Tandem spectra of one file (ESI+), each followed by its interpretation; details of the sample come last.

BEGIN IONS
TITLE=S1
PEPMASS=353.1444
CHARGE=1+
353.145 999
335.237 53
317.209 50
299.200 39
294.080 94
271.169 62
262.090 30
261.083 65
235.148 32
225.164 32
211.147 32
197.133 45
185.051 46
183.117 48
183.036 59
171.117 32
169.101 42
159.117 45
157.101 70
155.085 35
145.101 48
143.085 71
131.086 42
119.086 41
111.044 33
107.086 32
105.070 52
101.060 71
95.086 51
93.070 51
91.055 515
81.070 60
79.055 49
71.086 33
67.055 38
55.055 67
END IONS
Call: Composition C25H22P+; not identified further. Retention 2.6 min.

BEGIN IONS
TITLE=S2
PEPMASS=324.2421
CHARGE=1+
324.243 999 C21H30N3+ (precursor)
294.196 23 C19H24N3+
280.180 177 C18H22N3+
279.092 7
206.096 7
175.123 157 C11H15N2+ from *C(=N)c1ccc(N(CC)CC)cc1
150.128 41 C10H16N+ from *c1ccc(N(CC)CC)cc1
148.112 6
122.096 7
121.089 12
END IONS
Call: Likely 4-[4-(diethylamino)benzenecarboximidoyl]-N,N-diethylaniline, CCN(CC)c1ccc(C(=N)c2ccc(N(CC)CC)cc2)cc1 (C21H29N3, [M+H]+). Retention 2.7 min.
Possible structures for C21H29N3 [M+H]+ (probability): 4-[4-(diethylamino)benzenecarboximidoyl]-N,N-diethylaniline, CCN(CC)c1ccc(C(=N)c2ccc(N(CC)CC)cc2)cc1, p=0.72 | 4-[[4-(diethylamino)phenyl]iminomethyl]-N,N-diethylaniline, CCN(CC)c1ccc(C=Nc2ccc(N(CC)CC)cc2)cc1, p=0.03 | none of these, p=0.25

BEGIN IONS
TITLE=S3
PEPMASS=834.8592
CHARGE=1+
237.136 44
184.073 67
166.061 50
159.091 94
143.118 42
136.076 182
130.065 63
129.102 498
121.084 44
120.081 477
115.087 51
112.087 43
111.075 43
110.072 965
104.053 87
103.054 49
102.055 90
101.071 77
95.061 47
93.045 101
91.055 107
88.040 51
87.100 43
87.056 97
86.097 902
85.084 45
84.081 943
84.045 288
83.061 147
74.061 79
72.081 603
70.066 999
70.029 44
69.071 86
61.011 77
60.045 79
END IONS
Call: By mass alone: 159.091 C10H11N2+, 136.076 C8H10NO+, 130.065 C9H8N+, 120.081 C8H10N+, 115.087 C5H11N2O+, 110.072 C5H8N3+, 102.055 C4H8NO2+, 101.071 C4H9N2O+, 93.045 C5H5N2+, 91.055 C7H7+, 88.040 C3H6NO2+, 87.056 C3H7N2O+, 86.097 C5H12N+, 84.081 C5H10N+, 84.045 C4H6NO+, 83.061 C4H7N2+, 74.061 C3H8NO+, 72.081 C4H10N+, 70.066 C4H8N+, 69.071 C5H9+, 60.045 C2H6NO+. Formula: undetermined. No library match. Retention 2.8 min.

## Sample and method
Sample origin: Golden Syrian hamster
Instrument: Q Exactive Plus
Run details: health: infected with Leishmania donovani; material: gut; treatment: no antibiotics; method: C8 column, positive mode, Q Exactive Plus
Title: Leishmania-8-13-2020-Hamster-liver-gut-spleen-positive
